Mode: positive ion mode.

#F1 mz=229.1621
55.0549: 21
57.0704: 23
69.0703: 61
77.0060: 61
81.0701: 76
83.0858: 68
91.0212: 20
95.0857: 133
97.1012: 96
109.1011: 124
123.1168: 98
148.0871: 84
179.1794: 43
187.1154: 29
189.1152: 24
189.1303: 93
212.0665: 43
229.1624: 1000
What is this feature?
C13H25OS+; most likely C13H24OS as [M+H]+. No structure assigned. Confidence 0.78. RT 362 s.
Fragment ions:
m/z 229.1624 C13H25OS+ precursor
m/z 189.1303 C10H21OS+ (C3H4 lost)
m/z 187.1154 C10H19OS+ (C3H6 lost)
m/z 179.1794 C13H23+ (H2OS lost)
m/z 123.1168 C9H15+
m/z 109.1011 C8H13+
m/z 97.1012 C7H13+
m/z 95.0857 C7H11+
m/z 91.0212 C3H7OS+
m/z 83.0858 C6H11+
m/z 81.0701 C6H9+
m/z 77.0060 C2H5OS+
m/z 69.0703 C5H9+
m/z 57.0704 C4H9+
m/z 55.0549 C4H7+

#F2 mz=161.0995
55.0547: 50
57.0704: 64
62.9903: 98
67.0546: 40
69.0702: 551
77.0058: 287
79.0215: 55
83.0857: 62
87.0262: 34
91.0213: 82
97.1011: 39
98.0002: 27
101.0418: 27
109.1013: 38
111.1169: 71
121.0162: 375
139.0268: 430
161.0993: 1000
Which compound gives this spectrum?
C8H17OS+; most likely C8H16OS as [M+H]+. No structure assigned. This scan alone may not settle the call. Confidence 0.79. RT 363 s.
Fragment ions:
m/z 161.0993 C8H17OS+ precursor
m/z 111.1169 C8H15+ (H2OS lost)
m/z 109.1013 C8H13+ (H4OS lost)
m/z 101.0418 C5H9S+ (C3H8O lost)
m/z 97.1011 C7H13+ (CH4OS lost)
m/z 91.0213 C3H7OS+ (C5H10 lost)
m/z 87.0262 C4H7S+ (C4H10O lost)
m/z 83.0857 C6H11+ (C2H6OS lost)
m/z 79.0215 C2H7OS+ (C6H10 lost)
m/z 77.0058 C2H5OS+ (C6H12 lost)
m/z 69.0702 C5H9+ (C3H8OS lost)
m/z 67.0546 C5H7+ (C3H10OS lost)
m/z 62.9903 CH3OS+ (C7H14 lost)
m/z 57.0704 C4H9+
m/z 55.0547 C4H7+
Chance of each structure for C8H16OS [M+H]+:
1-sulfinyloctane, CCCCCCCC=S=O: 0.20
3-butyl-1-oxido-2,3,4,5-tetrahydrothiophen-1-ium, CCCCC1CC[S+]([O-])C1: 0.04
2,4,6-trimethylthiane 1-oxide, CC1CC(C)S(=O)C(C)C1: 0.03
something else: 0.73

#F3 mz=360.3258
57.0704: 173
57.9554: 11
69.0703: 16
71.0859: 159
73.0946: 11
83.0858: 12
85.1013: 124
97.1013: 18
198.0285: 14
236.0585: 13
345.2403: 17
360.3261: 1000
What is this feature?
Tentatively the lipid FA 22:1 amide (C22H43NO, [M+Na]+). Another ion of the same compound would help confirm this. Confidence 0.51. RT 364 s.
Fragment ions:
m/z 360.3261 C22H43NNaO+ precursor
m/z 97.1013 C7H13+
m/z 85.1013 C6H13+
m/z 83.0858 C6H11+
m/z 71.0859 C5H11+
m/z 69.0703 C5H9+
m/z 57.0704 C4H9+

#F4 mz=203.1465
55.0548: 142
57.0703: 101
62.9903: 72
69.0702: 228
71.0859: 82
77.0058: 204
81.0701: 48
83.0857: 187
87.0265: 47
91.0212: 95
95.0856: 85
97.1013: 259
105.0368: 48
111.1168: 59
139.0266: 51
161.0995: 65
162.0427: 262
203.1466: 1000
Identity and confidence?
C11H23OS+; most likely C11H22OS as [M+H]+. No structure assigned. Confidence 0.74. RT 365 s.
Fragment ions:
m/z 203.1466 C11H23OS+ precursor
m/z 161.0995 C8H17OS+ (C3H6 lost)
m/z 111.1168 C8H15+ (C3H8OS lost)
m/z 105.0368 C4H9OS+ (C7H14 lost)
m/z 97.1013 C7H13+
m/z 95.0856 C7H11+
m/z 91.0212 C3H7OS+
m/z 87.0265 C4H7S+
m/z 83.0857 C6H11+
m/z 81.0701 C6H9+
m/z 77.0058 C2H5OS+
m/z 71.0859 C5H11+
m/z 69.0702 C5H9+
m/z 62.9903 CH3OS+
m/z 57.0703 C4H9+
m/z 55.0548 C4H7+

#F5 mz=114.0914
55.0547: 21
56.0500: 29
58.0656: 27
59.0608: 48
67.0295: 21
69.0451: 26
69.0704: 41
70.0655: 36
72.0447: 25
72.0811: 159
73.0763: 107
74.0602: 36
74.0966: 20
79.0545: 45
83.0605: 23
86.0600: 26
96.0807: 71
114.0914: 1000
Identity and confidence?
C6H12NO+; most likely C6H11NO as [M+H]+. No structure assigned. Confidence 0.77. RT 366 s.
Fragment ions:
m/z 114.0914 C6H12NO+ precursor
m/z 96.0807 C6H10N+ (H2O lost)
m/z 86.0600 C4H8NO+ (C2H4 lost)
m/z 79.0545 C6H7+ (H2O + NH3 lost)
m/z 74.0602 C3H8NO+ (C3H4 lost)
m/z 72.0811 C4H10N+ (C2H2O lost)
m/z 72.0447 C3H6NO+ (C3H6 lost)
m/z 70.0655 C4H8N+ (C2H4O lost)
m/z 69.0704 C5H9+ (CH3NO lost)
m/z 58.0656 C3H8N+ (C3H4O lost)
m/z 56.0500 C3H6N+ (C3H6O lost)
m/z 55.0547 C4H7+ (C2H5NO lost)
Chance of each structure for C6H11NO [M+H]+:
Caprolactam, OC1=NCCCCC1: 0.22
3-iminohexan-2-one, CCCC(=N)C(C)=O: 0.07
4-iminohexan-2-one, CCC(=N)CC(C)=O: 0.04
something else: 0.67

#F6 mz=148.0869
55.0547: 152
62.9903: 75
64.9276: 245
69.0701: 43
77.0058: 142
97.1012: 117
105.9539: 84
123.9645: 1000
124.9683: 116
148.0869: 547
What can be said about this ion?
Composition C8H10N3+; not identified further. This scan alone may not settle the call. Some main peaks are unassigned, so the spectrum may be mixed. RT 366 s.

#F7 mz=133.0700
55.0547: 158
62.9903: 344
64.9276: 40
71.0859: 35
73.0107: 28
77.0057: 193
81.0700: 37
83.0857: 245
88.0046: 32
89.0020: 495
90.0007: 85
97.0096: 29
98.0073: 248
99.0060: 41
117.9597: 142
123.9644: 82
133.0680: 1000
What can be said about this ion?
Small ions: 83.0857 C6H11+, 71.0859 C5H11+, 55.0547 C4H7+. RT 367 s.

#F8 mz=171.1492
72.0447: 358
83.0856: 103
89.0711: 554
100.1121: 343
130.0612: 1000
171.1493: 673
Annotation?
C9H19N2O+; most likely C9H18N2O as [M+H]+. No structure assigned. Confidence 0.92. RT 368 s.
Fragment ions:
m/z 171.1493 C9H19N2O+ precursor
m/z 100.1121 C6H14N+ (C3H5NO lost)
m/z 89.0711 C3H9N2O+ (C6H10 lost)
m/z 83.0856 C6H11+ (C3H8N2O lost)
m/z 72.0447 C3H6NO+ (C6H13N lost)

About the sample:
Source given for the study: environmental samples
MS platform: Q Exactive
Preparation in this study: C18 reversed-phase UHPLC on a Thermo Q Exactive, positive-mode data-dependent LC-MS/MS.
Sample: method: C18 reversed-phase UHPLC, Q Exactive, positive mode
Dataset: EMP 500 Metabolomics
Keywords: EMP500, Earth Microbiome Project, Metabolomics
